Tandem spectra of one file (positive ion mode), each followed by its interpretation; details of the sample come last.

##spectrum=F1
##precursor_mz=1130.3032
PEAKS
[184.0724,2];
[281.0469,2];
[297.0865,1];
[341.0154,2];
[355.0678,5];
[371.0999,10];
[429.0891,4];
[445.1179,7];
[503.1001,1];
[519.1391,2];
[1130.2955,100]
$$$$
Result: Reads as siloxane background ion. tR 9.1 min.

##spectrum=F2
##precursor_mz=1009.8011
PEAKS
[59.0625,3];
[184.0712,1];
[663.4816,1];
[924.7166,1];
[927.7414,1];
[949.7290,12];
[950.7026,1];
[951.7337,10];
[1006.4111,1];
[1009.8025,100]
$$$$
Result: Ion formula probably C65H105N2O6+. This ion alone may not settle the call. tR 10.0 min.
Peak assignments: 663.4816 C46H63O3+ | 924.7166 C64H94NO3+ (CH11NO3 lost) | 927.7414 C61H99O6+ (C4H6N2 lost) | 949.7290 C63H97O6+ (C2H8N2 lost) | 951.7337 C62H97NO6+• | 1009.8025 C65H105N2O6+ precursor

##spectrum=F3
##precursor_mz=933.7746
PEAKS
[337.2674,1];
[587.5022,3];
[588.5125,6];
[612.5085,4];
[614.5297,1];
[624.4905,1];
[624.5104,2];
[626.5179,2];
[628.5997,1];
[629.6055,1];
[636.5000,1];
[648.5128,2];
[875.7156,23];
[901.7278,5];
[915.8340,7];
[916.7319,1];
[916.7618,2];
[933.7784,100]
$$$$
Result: Ion formula probably C60H102NO6+. The selected precursor is its M+1 isotope peak. tR 10.1 min.

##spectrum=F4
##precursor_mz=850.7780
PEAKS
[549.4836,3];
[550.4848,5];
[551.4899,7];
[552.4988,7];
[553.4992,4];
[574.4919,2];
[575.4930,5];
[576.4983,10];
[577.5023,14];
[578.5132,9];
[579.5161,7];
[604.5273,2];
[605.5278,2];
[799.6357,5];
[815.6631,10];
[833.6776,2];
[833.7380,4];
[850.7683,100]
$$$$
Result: Ion formula C53H102NO6+; adduct and structure open. The selected precursor is its M+2 isotope peak. tR 10.2 min.

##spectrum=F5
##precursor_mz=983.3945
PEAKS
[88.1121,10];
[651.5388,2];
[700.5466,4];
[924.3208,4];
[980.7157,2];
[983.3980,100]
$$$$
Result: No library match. No formula scored well. Losses from the precursor: C3H9N to 924.3208. Small ions: 88.1121 C5H14N+. tR 10.5 min.

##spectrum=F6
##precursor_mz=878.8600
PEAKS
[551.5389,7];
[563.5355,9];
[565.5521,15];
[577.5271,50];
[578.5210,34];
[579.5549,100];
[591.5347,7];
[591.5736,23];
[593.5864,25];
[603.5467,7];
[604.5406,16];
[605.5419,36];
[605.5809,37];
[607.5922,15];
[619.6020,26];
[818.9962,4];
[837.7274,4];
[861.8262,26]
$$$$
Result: Ion formula C56H112NO5+; adduct and structure open. Likely class: Glycerolipids. This scan alone may not settle the call. tR 11.4 min.
Peak assignments: 551.5389 C36H71O3+ | 565.5521 C37H73O3+ | 591.5736 C39H75O3+ | 593.5864 C39H77O3+ | 619.6020 C41H79O3+ | 861.8262 C56H109O5+ (NH3 lost)

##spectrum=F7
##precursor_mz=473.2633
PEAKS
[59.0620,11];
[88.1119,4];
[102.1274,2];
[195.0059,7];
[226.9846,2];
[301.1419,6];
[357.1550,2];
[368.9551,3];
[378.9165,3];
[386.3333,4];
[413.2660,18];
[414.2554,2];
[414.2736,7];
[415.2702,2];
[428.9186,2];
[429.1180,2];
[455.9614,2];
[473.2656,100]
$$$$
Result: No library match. No formula scored well. Small ions: 102.1274 C6H16N+, 88.1119 C5H14N+. tR 11.9 min.

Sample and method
Run type: pooled QC
Study: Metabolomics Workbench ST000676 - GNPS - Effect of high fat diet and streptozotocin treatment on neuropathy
